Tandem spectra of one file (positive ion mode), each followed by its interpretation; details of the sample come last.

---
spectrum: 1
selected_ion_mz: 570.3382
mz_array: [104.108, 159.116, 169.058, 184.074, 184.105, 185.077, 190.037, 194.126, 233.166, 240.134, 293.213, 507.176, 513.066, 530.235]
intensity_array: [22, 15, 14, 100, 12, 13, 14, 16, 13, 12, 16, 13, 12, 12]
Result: Fragments with one fitting formula: 159.116 C12H15+, 104.108 C5H14NO+. Commonly read as 104.108 (choline), though other structures fit. tR 238 s.

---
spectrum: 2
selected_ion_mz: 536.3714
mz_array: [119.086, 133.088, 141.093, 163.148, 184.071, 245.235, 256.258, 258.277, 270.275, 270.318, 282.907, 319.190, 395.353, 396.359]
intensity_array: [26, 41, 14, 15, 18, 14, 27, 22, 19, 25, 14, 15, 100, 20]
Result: Best ion formula, uncertain: C27H55NO7P+. tR 446 s.

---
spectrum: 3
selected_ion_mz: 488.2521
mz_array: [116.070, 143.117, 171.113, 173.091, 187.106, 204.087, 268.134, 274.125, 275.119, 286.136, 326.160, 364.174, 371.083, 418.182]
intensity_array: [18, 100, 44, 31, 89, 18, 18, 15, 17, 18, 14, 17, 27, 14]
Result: Fragments with one fitting formula: 173.091 C7H13N2O3+, 116.070 C5H10NO2+. tR 167 s.

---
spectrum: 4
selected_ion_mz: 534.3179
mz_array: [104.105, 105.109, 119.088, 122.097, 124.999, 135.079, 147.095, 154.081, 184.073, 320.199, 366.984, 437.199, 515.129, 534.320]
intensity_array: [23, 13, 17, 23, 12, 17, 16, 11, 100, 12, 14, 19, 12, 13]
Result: Best ion formula, uncertain: C26H49NO8P+. tR 314 s.

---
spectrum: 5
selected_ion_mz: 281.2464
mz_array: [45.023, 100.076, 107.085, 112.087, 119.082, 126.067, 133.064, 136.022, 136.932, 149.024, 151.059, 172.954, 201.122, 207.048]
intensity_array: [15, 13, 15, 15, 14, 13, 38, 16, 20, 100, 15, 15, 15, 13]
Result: Fragments with one fitting formula: 107.085 C8H11+. tR 353 s.

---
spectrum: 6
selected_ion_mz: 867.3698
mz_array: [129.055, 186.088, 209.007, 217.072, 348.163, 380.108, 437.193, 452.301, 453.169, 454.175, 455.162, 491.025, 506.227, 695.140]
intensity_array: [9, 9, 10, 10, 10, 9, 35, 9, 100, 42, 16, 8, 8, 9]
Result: Fragments with one fitting formula: 129.055 C6H9O3+. tR 329 s.

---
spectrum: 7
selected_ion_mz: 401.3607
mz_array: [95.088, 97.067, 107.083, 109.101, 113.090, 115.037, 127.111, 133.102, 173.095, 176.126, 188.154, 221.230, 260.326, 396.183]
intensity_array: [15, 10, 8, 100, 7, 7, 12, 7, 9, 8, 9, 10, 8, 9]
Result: Ranked ion formulas (unconfirmed): C24H49O4+ (29% of fragment height). Fragments with one fitting formula: 109.101 C8H13+. tR 503 s.

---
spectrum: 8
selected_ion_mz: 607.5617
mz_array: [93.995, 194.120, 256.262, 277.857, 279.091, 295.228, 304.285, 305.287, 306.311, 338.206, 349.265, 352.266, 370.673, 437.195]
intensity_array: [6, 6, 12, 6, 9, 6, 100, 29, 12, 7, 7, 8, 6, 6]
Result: Possibly a dimer of the ion at 304.285. tR 341 s.

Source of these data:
Organism listed for the study: Pseudomonas aeruginosa group
Acquired on: maXis
Study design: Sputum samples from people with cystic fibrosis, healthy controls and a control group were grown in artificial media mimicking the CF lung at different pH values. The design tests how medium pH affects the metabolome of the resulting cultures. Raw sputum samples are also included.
Setting: pH 7.5
Material: sputum culture in artificial CF medium
Project: WinCF pH Experiments
